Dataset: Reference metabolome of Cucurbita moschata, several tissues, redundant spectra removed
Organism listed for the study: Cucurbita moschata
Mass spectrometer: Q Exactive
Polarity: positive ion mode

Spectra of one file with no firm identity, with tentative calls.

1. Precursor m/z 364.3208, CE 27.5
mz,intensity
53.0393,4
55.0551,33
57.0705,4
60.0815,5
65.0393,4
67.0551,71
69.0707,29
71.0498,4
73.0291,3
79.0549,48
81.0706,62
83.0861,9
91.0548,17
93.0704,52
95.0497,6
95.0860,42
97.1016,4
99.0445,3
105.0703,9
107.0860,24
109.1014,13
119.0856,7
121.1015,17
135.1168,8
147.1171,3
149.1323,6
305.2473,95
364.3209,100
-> Likely formula C23H42NO2 ([M]+, ion C23H42NO2+). Likely class: Organonitrogen compounds. Estimated probability 0.85.
Peak assignments: m/z 364.3209 precursor | m/z 149.1323 C11H17+ | m/z 135.1168 C10H15+ | m/z 121.1015 C9H13+ | m/z 119.0856 C9H11+ | m/z 109.1014 C8H13+ | m/z 107.0860 C8H11+ | m/z 105.0703 C8H9+ | m/z 97.1016 C7H13+ | m/z 95.0860 C7H11+ | m/z 95.0497 C6H7O+ | m/z 93.0704 C7H9+ | m/z 91.0548 C7H7+ | m/z 83.0861 C6H11+ | m/z 81.0706 C6H9+ | m/z 79.0549 C6H7+ | m/z 69.0707 C5H9+ | m/z 67.0551 C5H7+ | m/z 60.0815 C3H10N+ | m/z 55.0551 C4H7+ | m/z 53.0393 C4H5+

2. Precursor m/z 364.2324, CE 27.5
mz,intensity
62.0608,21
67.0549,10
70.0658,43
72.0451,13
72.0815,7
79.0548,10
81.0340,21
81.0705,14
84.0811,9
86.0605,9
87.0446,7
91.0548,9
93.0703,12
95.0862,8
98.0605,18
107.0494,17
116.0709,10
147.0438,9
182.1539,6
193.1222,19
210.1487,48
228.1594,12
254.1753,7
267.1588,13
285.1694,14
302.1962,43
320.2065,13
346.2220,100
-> Losses from the precursor: H2O to 346.2220. Fragments with one fitting formula: 116.0709 C5H10NO2+, 107.0494 C7H7O+, 98.0605 C5H8NO+, 95.0862 C7H11+, 93.0703 C7H9+, 91.0548 C7H7+, 87.0446 C4H7O2+, 86.0605 C4H8NO+, 84.0811 C5H10N+, 81.0705 C6H9+, 81.0340 C5H5O+, 79.0548 C6H7+, 72.0815 C4H10N+, 72.0451 C3H6NO+, 70.0658 C4H8N+, 67.0549 C5H7+. Often a marker: 70.0658 (proline immonium); isomers are possible.

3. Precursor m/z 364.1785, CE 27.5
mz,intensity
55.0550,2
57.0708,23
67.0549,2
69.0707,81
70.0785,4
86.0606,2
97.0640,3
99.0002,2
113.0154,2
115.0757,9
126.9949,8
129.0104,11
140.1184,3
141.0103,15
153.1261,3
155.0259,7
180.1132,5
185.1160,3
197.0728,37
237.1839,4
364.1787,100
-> Best ion formula, uncertain: C19H27ClN3O2+. Estimated probability 0.73.
Peak assignments: m/z 364.1787 precursor | m/z 197.0728 C11H14ClO+ | m/z 180.1132 C9H14N3O+ | m/z 155.0259 C8H8ClO+ | m/z 141.0103 C7H6ClO+ | m/z 129.0104 C6H6ClO+ | m/z 126.9949 C6H4ClO+ | m/z 115.0757 C6H11O2+ | m/z 69.0707 C5H9+ | m/z 57.0708 C4H9+

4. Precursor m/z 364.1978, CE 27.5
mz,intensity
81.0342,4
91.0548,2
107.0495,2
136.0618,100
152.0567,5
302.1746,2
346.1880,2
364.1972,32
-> Best ion formula, uncertain: C17H26N5O4+. Estimated probability 0.66.
Peak assignments: m/z 364.1972 precursor | m/z 152.0567 C5H6N5O+ | m/z 81.0342 C5H5O+

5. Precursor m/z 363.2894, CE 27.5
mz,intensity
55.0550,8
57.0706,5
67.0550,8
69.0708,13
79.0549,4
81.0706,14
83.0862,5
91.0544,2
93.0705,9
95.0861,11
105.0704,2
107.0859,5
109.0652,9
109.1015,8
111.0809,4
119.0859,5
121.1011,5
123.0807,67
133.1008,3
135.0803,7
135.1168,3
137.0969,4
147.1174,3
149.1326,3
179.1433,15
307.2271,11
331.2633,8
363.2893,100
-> [M+H]+ of C23H38O3; a weak lead is methyl 11-(3,4-dimethyl-5-pentylfuran-2-yl)undec-10-enoate, CCCCCc1oc(C=CCCCCCCCCC(=O)OC)c(C)c1C or something close to it. Likely class: Fatty Acyls. Estimated probability 0.55.
Peak assignments: m/z 363.2893 precursor | m/z 331.2633 C22H35O2+ loss of CH4O | m/z 307.2271 C19H31O3+ loss of C4H8 | m/z 179.1433 C12H19O+ | m/z 149.1326 C11H17+ | m/z 137.0969 C9H13O+ | m/z 135.1168 C10H15+ | m/z 135.0803 C9H11O+ | m/z 133.1008 C10H13+ | m/z 123.0807 C8H11O+ | m/z 121.1011 C9H13+ | m/z 119.0859 C9H11+ | m/z 111.0809 C7H11O+ | m/z 109.1015 C8H13+ | m/z 109.0652 C7H9O+ | m/z 107.0859 C8H11+ | m/z 95.0861 C7H11+ | m/z 93.0705 C7H9+ | m/z 83.0862 C6H11+ | m/z 81.0706 C6H9+ | m/z 79.0549 C6H7+ | m/z 69.0708 C5H9+ | m/z 67.0550 C5H7+ | m/z 57.0706 C4H9+ | m/z 55.0550 C4H7+
Structure candidates for C23H38O3 [M+H]+, most likely first: 0.55 methyl 11-(3,4-dimethyl-5-pentylfuran-2-yl)undec-10-enoate, CCCCCc1oc(C=CCCCCCCCCC(=O)OC)c(C)c1C | 0.45 not listed

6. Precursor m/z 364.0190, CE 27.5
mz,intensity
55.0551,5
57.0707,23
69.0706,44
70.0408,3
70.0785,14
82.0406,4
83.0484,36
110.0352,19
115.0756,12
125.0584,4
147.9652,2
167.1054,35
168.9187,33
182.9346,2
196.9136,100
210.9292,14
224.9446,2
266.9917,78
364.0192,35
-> Fragments with one fitting formula: 115.0756 C6H11O2+, 110.0352 C4H4N3O+.

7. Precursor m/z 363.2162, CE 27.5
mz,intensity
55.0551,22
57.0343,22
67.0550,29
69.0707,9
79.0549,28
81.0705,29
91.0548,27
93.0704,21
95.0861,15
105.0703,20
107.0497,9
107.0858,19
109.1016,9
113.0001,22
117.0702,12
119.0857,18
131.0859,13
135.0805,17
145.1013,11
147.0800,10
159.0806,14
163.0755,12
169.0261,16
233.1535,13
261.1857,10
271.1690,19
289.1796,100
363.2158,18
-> Best ion formula, uncertain: C21H31O5+. The call may need more than this one scan. Estimated probability 0.59.
Peak assignments: m/z 363.2158 precursor | m/z 271.1690 C18H23O2+ loss of C3H8O3 | m/z 261.1857 C17H25O2+ | m/z 233.1535 C15H21O2+ | m/z 163.0755 C10H11O2+ | m/z 159.0806 C11H11O+ | m/z 147.0800 C10H11O+ | m/z 145.1013 C11H13+ | m/z 135.0805 C9H11O+ | m/z 131.0859 C10H11+ | m/z 119.0857 C9H11+ | m/z 117.0702 C9H9+ | m/z 109.1016 C8H13+ | m/z 107.0858 C8H11+ | m/z 107.0497 C7H7O+ | m/z 105.0703 C8H9+ | m/z 95.0861 C7H11+ | m/z 93.0704 C7H9+ | m/z 91.0548 C7H7+ | m/z 81.0705 C6H9+ | m/z 79.0549 C6H7+ | m/z 69.0707 C5H9+ | m/z 67.0550 C5H7+ | m/z 57.0343 C3H5O+ | m/z 55.0551 C4H7+

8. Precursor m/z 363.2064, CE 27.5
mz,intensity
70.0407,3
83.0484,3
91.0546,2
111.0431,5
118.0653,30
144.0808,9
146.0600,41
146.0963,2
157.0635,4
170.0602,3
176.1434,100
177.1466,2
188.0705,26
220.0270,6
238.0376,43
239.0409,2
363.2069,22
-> Best ion formula, uncertain: C23H27N2O2+. Estimated probability 0.83.
Peak assignments: m/z 363.2069 precursor | m/z 188.0705 C11H10NO2+ | m/z 176.1434 C12H18N+ | m/z 146.0600 C9H8NO+ | m/z 144.0808 C10H10N+ | m/z 118.0653 C8H8N+
